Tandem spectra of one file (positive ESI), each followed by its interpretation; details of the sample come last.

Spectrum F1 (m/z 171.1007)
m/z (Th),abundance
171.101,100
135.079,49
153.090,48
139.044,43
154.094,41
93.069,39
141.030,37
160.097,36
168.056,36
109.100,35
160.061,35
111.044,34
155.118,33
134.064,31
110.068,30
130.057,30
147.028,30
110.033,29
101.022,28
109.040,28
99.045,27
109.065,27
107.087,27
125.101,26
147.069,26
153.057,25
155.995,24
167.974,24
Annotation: Neutral losses: H2O to 153.090, 2 H2O to 135.079. Fragment formulas: 153.090 C9H13O2+, 111.044 C6H7O2+, 109.100 C8H13+, 101.022 C4H5O3+, 99.045 C5H7O2+, 93.069 C7H9+. Ion formula probably C9H15O3+. Some main peaks are unassigned, so the spectrum may be mixed. Eluted at 82 s.

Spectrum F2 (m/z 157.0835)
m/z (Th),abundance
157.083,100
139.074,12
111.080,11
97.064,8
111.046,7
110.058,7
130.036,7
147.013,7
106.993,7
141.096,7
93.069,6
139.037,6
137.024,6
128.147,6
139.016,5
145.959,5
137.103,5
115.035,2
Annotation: Neutral losses: H2O to 139.074. Ion formula probably C6H14NaO3+. Another ion of the same compound would help confirm this. Eluted at 83 s.

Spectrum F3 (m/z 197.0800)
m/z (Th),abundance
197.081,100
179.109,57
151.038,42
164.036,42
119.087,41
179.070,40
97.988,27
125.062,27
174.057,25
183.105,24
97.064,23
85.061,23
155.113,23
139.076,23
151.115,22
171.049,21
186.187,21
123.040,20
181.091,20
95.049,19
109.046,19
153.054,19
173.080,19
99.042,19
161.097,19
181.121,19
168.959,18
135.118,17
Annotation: Neutral losses: H2O to 179.070, C2H6O to 151.038. Ion formula probably C10H13O4+. This spectrum alone may not be enough to confirm it. Some main peaks are unassigned, so the spectrum may be mixed. Eluted at 123 s.

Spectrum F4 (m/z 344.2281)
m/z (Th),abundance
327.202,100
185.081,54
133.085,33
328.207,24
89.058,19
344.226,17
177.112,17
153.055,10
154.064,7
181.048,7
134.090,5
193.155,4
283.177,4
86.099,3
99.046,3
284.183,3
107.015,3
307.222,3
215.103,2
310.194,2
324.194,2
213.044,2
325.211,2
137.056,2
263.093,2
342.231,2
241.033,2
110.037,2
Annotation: Neutral losses: NH3 to 327.202. Fragment formulas: 327.202 C14H31O8+, 185.081 C9H13O4+. [M+NH4]+ of C14H30O8, probably heptaethylene glycol, OCCOCCOCCOCCOCCOCCOCCO. Class: Organooxygen compounds. Eluted at 164 s.
Possible structures for C14H30O8 [M+NH4]+ (probability): heptaethylene glycol, OCCOCCOCCOCCOCCOCCOCCO, p=86%; not listed, p=14%

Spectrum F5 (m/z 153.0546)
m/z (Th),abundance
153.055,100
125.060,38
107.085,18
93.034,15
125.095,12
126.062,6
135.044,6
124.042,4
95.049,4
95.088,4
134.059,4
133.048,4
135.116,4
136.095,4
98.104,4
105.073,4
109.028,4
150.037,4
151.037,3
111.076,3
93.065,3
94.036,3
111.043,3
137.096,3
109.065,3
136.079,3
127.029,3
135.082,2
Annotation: Neutral losses: H2O to 135.044, CO to 125.060, C2H4O2 to 93.034. Fragments: 135.044 C8H7O2+, 125.060 C7H9O2+, 93.034 C6H5O+. Likely formula C8H8O3 ([M+H]+, ion C8H9O3+). Eluted at 171 s.

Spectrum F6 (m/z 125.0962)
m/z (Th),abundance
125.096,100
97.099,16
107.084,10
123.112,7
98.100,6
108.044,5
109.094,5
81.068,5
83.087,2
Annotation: The ion is C8H13O+. This scan alone may not settle the call. Eluted at 220 s.

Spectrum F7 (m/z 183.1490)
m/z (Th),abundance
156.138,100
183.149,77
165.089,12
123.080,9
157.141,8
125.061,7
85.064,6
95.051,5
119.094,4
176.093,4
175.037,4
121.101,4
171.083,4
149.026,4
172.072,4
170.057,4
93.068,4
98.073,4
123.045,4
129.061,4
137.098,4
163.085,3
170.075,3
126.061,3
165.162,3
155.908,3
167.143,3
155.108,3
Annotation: Neutral losses: HCN to 156.138. Assigned ions: 156.138 C9H18NO+, 123.080 C8H11O+, 121.101 C9H13+, 85.064 C5H9O+. Ion formula probably C10H19N2O+. Eluted at 304 s.

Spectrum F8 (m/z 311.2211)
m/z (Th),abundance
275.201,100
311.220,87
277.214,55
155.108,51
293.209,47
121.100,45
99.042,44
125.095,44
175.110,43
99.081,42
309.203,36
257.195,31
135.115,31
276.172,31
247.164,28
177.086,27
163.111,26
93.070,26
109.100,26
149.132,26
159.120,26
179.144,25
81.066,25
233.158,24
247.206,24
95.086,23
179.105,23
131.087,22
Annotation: Neutral losses: H2O to 293.209, CH2O2 + H2O to 247.206. Peaks explained: 275.201 C18H27O2+, 163.111 C11H15O+, 155.108 C9H15O2+, 125.095 C8H13O+, 121.100 C9H13+, 99.081 C6H11O+. Ion formula probably C18H31O4+. Eluted at 315 s.

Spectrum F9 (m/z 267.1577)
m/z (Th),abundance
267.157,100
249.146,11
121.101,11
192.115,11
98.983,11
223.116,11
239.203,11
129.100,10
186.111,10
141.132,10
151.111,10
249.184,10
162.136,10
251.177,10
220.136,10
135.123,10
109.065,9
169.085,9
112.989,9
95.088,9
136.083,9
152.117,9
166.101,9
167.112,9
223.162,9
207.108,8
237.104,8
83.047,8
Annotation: Neutral losses: H2O to 249.146, C6H10O4 to 121.101. Ion formula probably C15H23O4+. This spectrum alone may not be enough to confirm it. Eluted at 345 s.

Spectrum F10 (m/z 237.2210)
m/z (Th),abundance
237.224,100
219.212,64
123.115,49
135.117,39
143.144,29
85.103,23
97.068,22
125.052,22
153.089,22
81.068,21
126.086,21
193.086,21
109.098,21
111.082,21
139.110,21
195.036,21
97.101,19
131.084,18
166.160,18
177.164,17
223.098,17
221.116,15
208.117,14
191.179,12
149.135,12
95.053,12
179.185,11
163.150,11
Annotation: Neutral losses: C2H6O to 191.179. Small ions: 166.160 C11H20N+, 143.144 C9H19O+, 135.117 C10H15+, 97.101 C7H13+. No formula scored well. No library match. Eluted at 390 s.

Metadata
Organism: Homo sapiens
Acquired on: maXis
Material: house floor surface swab
Dataset: Amazon urbanization skin and environmental samples
